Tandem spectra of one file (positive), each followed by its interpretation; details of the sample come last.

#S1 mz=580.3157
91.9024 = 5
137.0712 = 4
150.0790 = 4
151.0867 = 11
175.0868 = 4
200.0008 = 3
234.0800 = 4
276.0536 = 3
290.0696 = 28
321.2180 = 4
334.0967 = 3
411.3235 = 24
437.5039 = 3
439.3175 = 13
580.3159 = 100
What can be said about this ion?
Small ions: 151.0867 C8H11N2O+, 137.0712 C7H9N2O+. Formula: undetermined. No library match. Retention time: 8.2 min.

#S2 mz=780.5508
83.0856 = 6 "C6H11+"
84.0445 = 8 "C4H6NO+"
93.0699 = 6 "C7H9+"
95.0127 = 7 "C5H3O2+"
95.0856 = 8 "C7H11+"
97.1012 = 11 "C7H13+"
100.0395 = 30 "C4H6NO2+"
109.1013 = 8 "C8H13+"
118.0496 = 10 "C4H8NO3+"
119.0857 = 6 "C9H11+"
123.0442 = 7 "C7H7O2+"
126.0551 = 7 "C6H8NO2+"
130.0502 = 8 "C5H8NO3+"
197.1904 = 16 "C13H25O+"
264.2331 = 7 "C17H30NO+"
272.2579 = 11 "C16H34NO2+"
275.2011 = 6 "C18H27O2+"
292.2277 = 17 "C18H30NO2+"
293.2113 = 11 "C18H29O3+"
310.2383 = 18 "C18H32NO3+"
311.1868 = 7 "C17H27O5+"
311.2218 = 100 "C18H31O4+"
328.2487 = 17 "C18H34NO4+"
346.2581 = 12 "C18H36NO5+"
564.4645 = 11
582.4765 = 14
600.4835 = 28 "C34H66NO7+"
618.4919 = 20
Annotation?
A weak lead: Hex2Cer 28:0;O2, C40H77NO13, [M+H]+. Confidence 0.55. Retention time: 7.7 min.

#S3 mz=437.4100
81.0700 = 11 "C6H9+"
84.0810 = 60 "C5H10N+"
95.0857 = 6 "C7H11+"
102.0957 = 3
112.0762 = 4 "C6H10NO+"
112.9293 = 3
123.1169 = 45 "C9H15+"
140.1431 = 5 "C9H18N+"
208.9134 = 3
364.3197 = 9
437.4106 = 100 "C27H53N2O2+ precursor"
Identity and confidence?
C27H53N2O2+; most likely C27H52N2O2 as [M+H]+. No structure assigned. Confidence 0.87. Retention time: 7.8 min.
Candidates for C27H52N2O2 [M+H]+, with the chance of each: CCCCCCCCCCCCCCCCC(=O)C(=O)NC1CC(C)(C)NC(C)(C)C1 (in silico), p=0.13 | CCCCCCC(O)CC=CCCCCCCCC(=O)NC1CC(C)(C)NC(C)(C)C1 (in silico), p=0.07 | other, p=0.80

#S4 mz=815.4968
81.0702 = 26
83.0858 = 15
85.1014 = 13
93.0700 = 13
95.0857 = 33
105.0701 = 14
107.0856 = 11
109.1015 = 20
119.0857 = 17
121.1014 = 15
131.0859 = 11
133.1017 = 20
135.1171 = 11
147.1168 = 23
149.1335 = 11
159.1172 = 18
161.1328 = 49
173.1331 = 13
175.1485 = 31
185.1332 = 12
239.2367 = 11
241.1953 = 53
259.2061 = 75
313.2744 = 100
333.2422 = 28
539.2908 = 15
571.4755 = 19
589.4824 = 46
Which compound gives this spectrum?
Small ions: 173.1331 C13H17+, 161.1328 C12H17+, 159.1172 C12H15+, 147.1168 C11H15+, 135.1171 C10H15+, 133.1017 C10H13+, 131.0859 C10H11+, 121.1014 C9H13+, 119.0857 C9H11+, 109.1015 C8H13+, 107.0856 C8H11+, 105.0701 C8H9+, 95.0857 C7H11+, 93.0700 C7H9+, 85.1014 C6H13+, 83.0858 C6H11+, 81.0702 C6H9+. Formula: undetermined. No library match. Retention time: 8.4 min.

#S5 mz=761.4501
124.9562 = 3
153.9558 = 3
169.0799 = 3
249.0048 = 3
257.2107 = 3
301.3140 = 4
325.2353 = 14 "C17H34NaO4+"
335.1183 = 3
484.9055 = 3
535.4344 = 100
551.2515 = 10
589.4821 = 11 "C35H66NaO5+"
653.7045 = 4
761.4508 = 10 "C37H70NaO12S+ precursor"
Which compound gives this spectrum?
Likely the lipid SQDG 28:0 (C37H70O12S, [M+Na]+). Confidence 0.71. Retention time: 8.4 min.

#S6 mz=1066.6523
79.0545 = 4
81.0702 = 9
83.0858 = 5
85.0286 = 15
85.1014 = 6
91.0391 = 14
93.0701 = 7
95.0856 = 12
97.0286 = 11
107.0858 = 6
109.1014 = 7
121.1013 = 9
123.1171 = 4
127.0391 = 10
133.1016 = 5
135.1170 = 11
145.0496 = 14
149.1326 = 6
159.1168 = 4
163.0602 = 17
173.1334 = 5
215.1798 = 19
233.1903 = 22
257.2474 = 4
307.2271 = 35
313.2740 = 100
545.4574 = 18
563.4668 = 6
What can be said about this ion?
Small ions: 149.1326 C11H17+, 135.1170 C10H15+, 133.1016 C10H13+, 127.0391 C6H7O3+, 121.1013 C9H13+, 109.1014 C8H13+, 107.0858 C8H11+, 97.0286 C5H5O2+, 95.0856 C7H11+, 93.0701 C7H9+, 91.0391 C3H7O3+, 85.1014 C6H13+, 85.0286 C4H5O2+, 81.0702 C6H9+. Formula: undetermined. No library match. Retention time: 8.1 min.

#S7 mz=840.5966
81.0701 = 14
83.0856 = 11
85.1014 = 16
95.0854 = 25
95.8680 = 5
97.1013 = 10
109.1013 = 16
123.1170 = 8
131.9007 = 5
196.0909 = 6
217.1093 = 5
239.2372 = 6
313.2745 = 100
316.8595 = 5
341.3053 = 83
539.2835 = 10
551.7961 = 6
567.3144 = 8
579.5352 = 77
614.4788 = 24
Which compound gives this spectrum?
Small ions: 123.1170 C9H15+, 109.1013 C8H13+, 97.1013 C7H13+, 95.0854 C7H11+, 85.1014 C6H13+, 83.0856 C6H11+, 81.0701 C6H9+. Formula: undetermined. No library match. Retention time: 7.8 min.

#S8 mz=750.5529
84.0446 = 20 "C4H6NO+"
126.0551 = 77 "C6H8NO2+"
138.0552 = 35 "C7H8NO2+"
144.0657 = 7 "C6H10NO3+"
168.0659 = 15 "C8H10NO3+"
186.0762 = 15 "C8H12NO4+"
204.0870 = 100 "C8H14NO5+"
222.0981 = 4 "C8H16NO6+"
350.2376 = 3
732.5280 = 3
750.5522 = 4 "C43H76NO9+ precursor"
Annotation?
Ion formula probably C43H76NO9+. Confidence 0.84. Retention time: 8.0 min.
Candidates for C43H75NO9 [M+H]+, with the chance of each: CC(=O)NC1C(OCC(O)C(O)C(O)CCC(C)C2CCC3(C)C2CCC2(C)C3CCC3C4(C)CCCC(C)(C)C4CCC32C)OC(CO)C(O)C1O, p=0.20 | other, p=0.80

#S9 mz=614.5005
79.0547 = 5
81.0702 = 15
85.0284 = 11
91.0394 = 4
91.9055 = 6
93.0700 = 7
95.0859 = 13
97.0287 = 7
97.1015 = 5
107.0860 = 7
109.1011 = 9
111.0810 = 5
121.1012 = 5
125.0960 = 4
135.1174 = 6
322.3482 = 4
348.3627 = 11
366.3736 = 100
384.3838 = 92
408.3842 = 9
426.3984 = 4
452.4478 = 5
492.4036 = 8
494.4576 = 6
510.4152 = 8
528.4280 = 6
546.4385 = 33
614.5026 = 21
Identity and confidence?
Precursor loses C5H8 to 546.4385. Ranked ion formulas (unconfirmed): C35H68NO7+ (97% of fragment height). If C35H68NO7+: peaks explained: 546.4385 C30H60NO7+, 528.4280 C30H58NO6+, 510.4152 C30H56NO5+, 494.4576 C31H60NO3+, 452.4478 C29H58NO2+, 408.3842 C26H50NO2+, 384.3838 C24H50NO2+, 366.3736 C24H48NO+, 348.3627 C24H46N+, 322.3482 C22H44N+, 135.1174 C10H15+, 125.0960 C8H13O+, 121.1012 C9H13+, 111.0810 C7H11O+, 109.1011 C8H13+, 107.0860 C8H11+, 97.1015 C7H13+, 97.0287 C5H5O2+, 95.0859 C7H11+, 93.0700 C7H9+, 85.0284 C4H5O2+, 81.0702 C6H9+, 79.0547 C6H7+. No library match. Retention time: 8.4 min.

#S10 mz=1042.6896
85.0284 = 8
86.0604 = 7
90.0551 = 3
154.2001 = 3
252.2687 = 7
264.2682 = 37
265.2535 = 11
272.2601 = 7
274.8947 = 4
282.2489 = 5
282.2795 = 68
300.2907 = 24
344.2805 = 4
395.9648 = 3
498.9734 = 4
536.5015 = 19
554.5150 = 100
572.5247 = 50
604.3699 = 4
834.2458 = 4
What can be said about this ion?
Small ions: 86.0604 C4H8NO+, 85.0284 C4H5O2+. Formula: undetermined. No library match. Retention time: 8.1 min.

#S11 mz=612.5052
85.1013 = 15 "C6H13+"
87.0443 = 8 "C4H7O2+"
89.0598 = 100
97.1012 = 8 "C7H13+"
117.0908 = 4
118.1240 = 3
133.0860 = 51
177.1115 = 19
313.3121 = 4
353.1544 = 4
371.2351 = 5
595.4777 = 9 "C32H67O9+ (NH3 lost)"
What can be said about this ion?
[M+NH4]+ of C32H66O9; a weak lead is CCCCCCCCCCCCCCCCOCCOCCOCCOCCOCCOCCOCCOCCO or something close to it. Confidence 0.54. Retention time: 8.0 min.
Candidates for C32H66O9 [M+NH4]+, with the chance of each: CCCCCCCCCCCCCCCCOCCOCCOCCOCCOCCOCCOCCOCCO, p=0.54 | other, p=0.46

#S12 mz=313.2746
78.9723 = 4
81.0702 = 9 "C6H9+"
83.0858 = 8 "C6H11+"
85.1014 = 18 "C6H13+"
91.9031 = 6
95.0858 = 23 "C7H11+"
97.1013 = 5 "C7H13+"
109.1013 = 12 "C8H13+"
115.8814 = 4
123.1167 = 6 "C9H15+"
239.2374 = 8 "C16H31O+ (C3H6O2 lost)"
257.2479 = 6 "C16H33O2+ (C3H4O lost)"
313.2741 = 100 "C19H37O3+ precursor"
What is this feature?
Likely the lipid MG 16:0 (C19H38O4, [M+H-H2O]+). Confidence 0.81. Retention time: 8.1 min.

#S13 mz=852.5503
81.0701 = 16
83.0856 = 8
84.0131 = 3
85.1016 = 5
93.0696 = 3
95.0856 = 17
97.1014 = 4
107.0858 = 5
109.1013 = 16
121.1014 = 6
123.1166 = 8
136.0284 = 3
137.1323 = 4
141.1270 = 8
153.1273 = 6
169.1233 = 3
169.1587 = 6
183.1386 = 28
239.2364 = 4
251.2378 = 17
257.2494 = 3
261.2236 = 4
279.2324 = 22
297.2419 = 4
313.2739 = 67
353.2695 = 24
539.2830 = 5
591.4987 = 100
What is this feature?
Small ions: 123.1166 C9H15+, 121.1014 C9H13+, 109.1013 C8H13+, 95.0856 C7H11+, 83.0856 C6H11+, 81.0701 C6H9+. Formula: undetermined. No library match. Retention time: 8.3 min.

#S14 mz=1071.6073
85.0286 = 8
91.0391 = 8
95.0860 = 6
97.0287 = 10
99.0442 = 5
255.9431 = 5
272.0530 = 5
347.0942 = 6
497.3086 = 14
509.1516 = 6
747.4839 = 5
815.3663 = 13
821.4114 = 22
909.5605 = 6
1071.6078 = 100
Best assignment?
Small ions: 99.0442 C5H7O2+, 97.0287 C5H5O2+, 95.0860 C7H11+, 91.0391 C3H7O3+, 85.0286 C4H5O2+. Formula: undetermined. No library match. Retention time: 8.1 min.

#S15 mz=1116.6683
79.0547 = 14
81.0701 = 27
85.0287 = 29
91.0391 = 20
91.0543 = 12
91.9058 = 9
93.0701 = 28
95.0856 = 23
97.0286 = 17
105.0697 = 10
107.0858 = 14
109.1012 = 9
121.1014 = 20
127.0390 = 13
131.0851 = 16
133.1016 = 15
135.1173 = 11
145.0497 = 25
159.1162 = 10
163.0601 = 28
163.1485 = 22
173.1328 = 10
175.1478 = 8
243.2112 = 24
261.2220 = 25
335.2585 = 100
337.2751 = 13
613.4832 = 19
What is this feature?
Small ions: 173.1328 C13H17+, 163.1485 C12H19+, 135.1173 C10H15+, 133.1016 C10H13+, 131.0851 C10H11+, 127.0390 C6H7O3+, 121.1014 C9H13+, 109.1012 C8H13+, 107.0858 C8H11+, 105.0697 C8H9+, 97.0286 C5H5O2+, 95.0856 C7H11+, 93.0701 C7H9+, 91.0543 C7H7+, 91.0391 C3H7O3+, 85.0287 C4H5O2+, 81.0701 C6H9+, 79.0547 C6H7+. Formula: undetermined. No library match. Retention time: 8.0 min.

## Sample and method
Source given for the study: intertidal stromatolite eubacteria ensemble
Instrument: Q Exactive
Study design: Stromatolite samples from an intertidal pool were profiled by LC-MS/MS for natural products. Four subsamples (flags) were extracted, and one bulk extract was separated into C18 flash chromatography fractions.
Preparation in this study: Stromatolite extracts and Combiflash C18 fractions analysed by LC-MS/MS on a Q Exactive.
Setting: intertidal pool
Project: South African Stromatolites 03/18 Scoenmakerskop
